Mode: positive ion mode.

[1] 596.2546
81.0690 97 C6H9+
86.0970 240 C5H12N+
120.0849 217 C5H14NS+
145.1036 130 C8H17S+
146.0954 100 C10H12N+
163.0768 123 C10H11O2+
197.0858 100 C7H17O4S+
281.1716 110 C16H25O4+
318.1780 100
319.2437 133
337.2531 286
462.2257 128
462.2668 999
463.2699 424
480.2824 312
498.2905 434 C26H44NO6S+
507.2070 107 C23H39O8S2+
587.6196 100
What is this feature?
Ion formula probably C26H46NO10S2+. Likely class: Steroids and steroid derivatives. tR 355 s.
Chance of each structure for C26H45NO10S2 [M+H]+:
3-Sulfocholyltaurine, CC(CCC(=O)NCCS(=O)(=O)O)C1CCC2C3C(O)CC4CC(OS(=O)(=O)O)CCC4(C)C3CC(O)C12C 0.20
CC(CCC(=O)NCCS(=O)(=O)O)C1CCC2C3C(OS(=O)(=O)O)CC4CC(O)CCC4(C)C3CC(O)C12C 0.08
CC(CCC(=O)NCCS(=O)(=O)O)C1CCC2C3C(OS(=O)(=O)O)C(O)C4CC(O)CCC4(C)C3CCC12C 0.04
other 0.68

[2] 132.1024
86.0969 999 C5H12N+
90.0542 45 C3H8NO2+
97.0142 40
111.0261 136
114.9678 59
115.9670 80
123.9684 59
132.1024 559 precursor
What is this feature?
Tentatively Leucine, CC(C)CC(N)C(=O)O or a related isomer (C6H13NO2, [M+H]+). Likely class: Carboxylic acids and derivatives. tR 344 s.
Chance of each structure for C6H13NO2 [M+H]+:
Leucine, CC(C)CC(N)C(=O)O 0.62
Isoleucine, CCC(C)C(N)C(=O)O 0.06
other 0.32

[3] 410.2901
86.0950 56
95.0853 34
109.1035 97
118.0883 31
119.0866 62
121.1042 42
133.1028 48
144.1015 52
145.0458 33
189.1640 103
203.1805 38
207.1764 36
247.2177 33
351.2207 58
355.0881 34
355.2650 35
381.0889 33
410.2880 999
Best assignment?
Ion formula probably C23H40NO5+. tR 357 s.

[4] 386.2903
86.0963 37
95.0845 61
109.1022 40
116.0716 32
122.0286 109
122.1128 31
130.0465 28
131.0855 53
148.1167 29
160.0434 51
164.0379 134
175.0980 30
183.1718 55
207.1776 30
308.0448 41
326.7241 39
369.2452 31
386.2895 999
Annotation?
Ion formula probably C21H40NO5+. This scan alone may not settle the call. tR 349 s.

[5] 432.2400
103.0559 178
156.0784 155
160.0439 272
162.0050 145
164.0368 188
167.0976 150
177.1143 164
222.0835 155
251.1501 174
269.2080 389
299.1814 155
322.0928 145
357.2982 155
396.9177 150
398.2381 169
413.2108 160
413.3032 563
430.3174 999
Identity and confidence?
The ion is C21H38NO6S+. This scan alone may not settle the call. tR 364 s.

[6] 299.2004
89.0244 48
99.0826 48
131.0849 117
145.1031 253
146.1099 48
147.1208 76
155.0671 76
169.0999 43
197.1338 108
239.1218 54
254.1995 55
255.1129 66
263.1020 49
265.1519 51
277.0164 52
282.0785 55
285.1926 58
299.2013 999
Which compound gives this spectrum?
Ion formula probably C20H27O2+. tR 356 s.

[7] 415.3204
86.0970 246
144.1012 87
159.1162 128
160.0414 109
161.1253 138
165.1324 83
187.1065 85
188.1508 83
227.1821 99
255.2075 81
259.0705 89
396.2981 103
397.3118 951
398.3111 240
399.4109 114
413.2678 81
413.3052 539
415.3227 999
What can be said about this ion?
Neutral losses: H2O to 397.3118. By mass alone: 86.0970 C5H12N+. tR 348 s.

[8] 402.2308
85.0220 81
105.0717 76 C5H13S+
111.0448 76 C6H7O2+
126.0234 303 C2H8NO3S+
131.0840 111 C10H11+
157.1001 99 C12H13+
171.1306 81
201.0784 96
230.0484 78 C9H12NO4S+
231.2074 78
235.1450 76
277.2171 713
279.2343 119 C18H31O2+
309.7151 147
358.2085 96
390.7567 96
400.2853 175
402.2303 999 precursor
Best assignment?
Ion C20H36NO5S+, likely [M+H]+ of C20H35NO5S; structure open. This scan alone may not settle the call. tR 361 s.

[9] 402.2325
109.0995 75 C8H13+
110.1124 72
113.0643 68
126.0218 265 C2H8NO3S+
136.1174 70
160.0388 72 C9H6NO2+
161.0915 104
161.1344 64 C9H21S+
162.1408 68
181.1222 116 C11H17O2+
243.2115 97
247.2101 63 C14H31OS+
277.2153 310 C18H29O2+
278.2180 120
279.2325 70 C18H31O2+
371.0964 75
400.3016 73
402.2280 999 precursor
What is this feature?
Ion C20H36NO5S+, likely [M+H]+ of C20H35NO5S; structure open. This scan alone may not settle the call. tR 360 s.

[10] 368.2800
85.0286 231 C4H5O2+
121.1029 18 C9H13+
144.1048 31
145.0502 17 C6H9O4+
157.0515 27
163.1122 15 C11H15O+
189.1667 19
201.1279 15 C14H17O+
234.1620 25
246.0746 15
307.0927 21
309.2071 22 C18H29O4+
331.1909 17
331.2284 20
344.7890 21
362.7089 24
366.2686 50
368.2799 999 precursor
What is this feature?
Ion formula probably C21H38NO4+. Likely class: Fatty Acyls. tR 363 s.

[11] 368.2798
85.0277 174 C4H5O2+
86.0322 20
105.0344 11 C7H5O+
119.0831 17
141.0933 11
158.0509 12
160.0437 21
207.1806 17
220.0578 15
245.0776 11
279.0907 12
284.0323 15
309.2124 27
324.1385 21
339.6750 15
365.3123 13
366.2577 17
368.2790 999 precursor
What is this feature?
Ion formula probably C21H38NO4+. Likely class: Fatty Acyls. tR 364 s.

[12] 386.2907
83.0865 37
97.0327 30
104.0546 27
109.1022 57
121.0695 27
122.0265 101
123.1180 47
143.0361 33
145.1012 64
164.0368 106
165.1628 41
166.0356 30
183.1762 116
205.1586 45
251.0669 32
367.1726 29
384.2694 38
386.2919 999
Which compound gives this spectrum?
Ion formula probably C21H40NO5+. This scan alone may not settle the call. tR 348 s.

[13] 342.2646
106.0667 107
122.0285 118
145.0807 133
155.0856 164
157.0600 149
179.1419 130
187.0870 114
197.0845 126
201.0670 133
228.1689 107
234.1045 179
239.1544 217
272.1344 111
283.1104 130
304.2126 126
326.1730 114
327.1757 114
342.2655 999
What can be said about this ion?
Ion formula probably C19H36NO4+. This scan alone may not settle the call. Much of the strong signal is not assigned to this ion. tR 343 s.

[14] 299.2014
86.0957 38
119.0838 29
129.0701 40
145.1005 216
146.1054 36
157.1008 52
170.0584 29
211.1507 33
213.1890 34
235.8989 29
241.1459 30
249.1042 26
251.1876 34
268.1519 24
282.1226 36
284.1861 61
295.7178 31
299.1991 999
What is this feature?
By mass alone: 129.0701 C10H9+, 86.0957 C5H12N+. tR 354 s.

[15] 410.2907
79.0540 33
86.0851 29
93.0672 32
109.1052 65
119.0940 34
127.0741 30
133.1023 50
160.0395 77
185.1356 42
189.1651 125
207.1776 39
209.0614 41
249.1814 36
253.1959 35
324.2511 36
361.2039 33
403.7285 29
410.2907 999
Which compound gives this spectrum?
Ion formula probably C23H40NO5+. This scan alone may not settle the call. tR 355 s.

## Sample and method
Organism: Mus musculus
Acquired on: maXis
Study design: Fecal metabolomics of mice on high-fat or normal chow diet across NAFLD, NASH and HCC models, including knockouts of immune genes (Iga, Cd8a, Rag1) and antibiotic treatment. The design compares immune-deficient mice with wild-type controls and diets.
Sample metadata: strain: C57Bl/6; extract: ethanol-water (9:1); material: feces; health: NASH, obesity, HCC, no IgA, ABX; antibiotics: ampicillin, vancomycin, neomycin, metronidazole; genotype: Iga knockout; time: 11 months; method: reverse phase C18, ESI positive, maXis Impact HD; treatment: high-fat diet
Project: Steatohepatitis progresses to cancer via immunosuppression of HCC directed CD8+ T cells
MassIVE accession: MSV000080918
